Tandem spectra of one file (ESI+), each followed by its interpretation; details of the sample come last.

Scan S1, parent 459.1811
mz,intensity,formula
166.0924,22,
239.1017,28,
255.0754,21,C12H9N5O2+•
283.1105,41,
284.1259,51,
301.8249,23,
312.1581,100,
313.1537,52,
331.0762,43,
377.1350,24,C19H17N6O3+ (C2H10OS lost)
Result: Ion formula probably C21H27N6O4S+. This scan alone may not settle the call. Retention time: 888 s.

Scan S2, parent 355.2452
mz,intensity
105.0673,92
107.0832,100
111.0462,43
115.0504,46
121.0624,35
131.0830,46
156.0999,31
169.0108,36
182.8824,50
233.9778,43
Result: Ion formula probably C20H35O5+. This scan alone may not settle the call. Some main peaks are unassigned, so the spectrum may be mixed. Retention time: 1682 s.

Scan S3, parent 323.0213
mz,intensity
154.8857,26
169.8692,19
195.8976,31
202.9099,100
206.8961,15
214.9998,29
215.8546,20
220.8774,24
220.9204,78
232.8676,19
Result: Reads as inorganic or metal-containing ion. Retention time: 2362 s.

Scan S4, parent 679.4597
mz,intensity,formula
199.1307,1,C9H20NaO3+
239.1649,1,C14H23O3+
321.2352,1,
679.4589,100,C33H68NaO12+ precursor
Result: [M+Na]+ of C33H68O12; best candidate, uncertain: PPG (11), CC(O)COC(C)COC(C)COC(C)COC(C)COC(C)COC(C)COC(C)COC(C)COC(C)COC(C)CO. Likely class: Organooxygen compounds. This ion alone may not settle the call. Retention time: 2069 s.

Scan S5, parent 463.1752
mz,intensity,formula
212.0729,9,
254.0759,25,
255.1263,21,
269.1354,9,
283.1177,100,C7H19N6O4S+
284.1207,22,
311.1519,15,
312.1493,14,C13H22N5O2S+
361.1238,13,C19H17N6S+
365.0852,16,
Result: Ion formula probably C20H27N6O5S+. This scan alone may not settle the call. Retention time: 1257 s.
Candidates for C20H26N6O5S [M+H]+, with the chance of each: CCCc1nc(C)c2c(=O)[nH]c(-c3cc(S(=O)(=O)NCCNC=O)ccc3OCC)nn12 (in silico), p=10% | not listed, p=90%

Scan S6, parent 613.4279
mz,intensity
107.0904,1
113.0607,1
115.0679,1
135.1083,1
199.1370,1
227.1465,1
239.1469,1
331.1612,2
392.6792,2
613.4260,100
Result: Ion formula probably C32H62NaO9+. This ion alone may not settle the call. Retention time: 2256 s.

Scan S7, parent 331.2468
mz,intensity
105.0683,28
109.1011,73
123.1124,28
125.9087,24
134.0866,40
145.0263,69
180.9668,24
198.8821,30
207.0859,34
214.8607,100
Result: Ion formula probably C18H35O5+. This scan alone may not settle the call. Some main peaks are unassigned, so the spectrum may be mixed. Retention time: 1387 s.

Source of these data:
Organism or sample type: Homo sapiens
Instrument: 6530 QTOF
Sample: time: 1 h
Title: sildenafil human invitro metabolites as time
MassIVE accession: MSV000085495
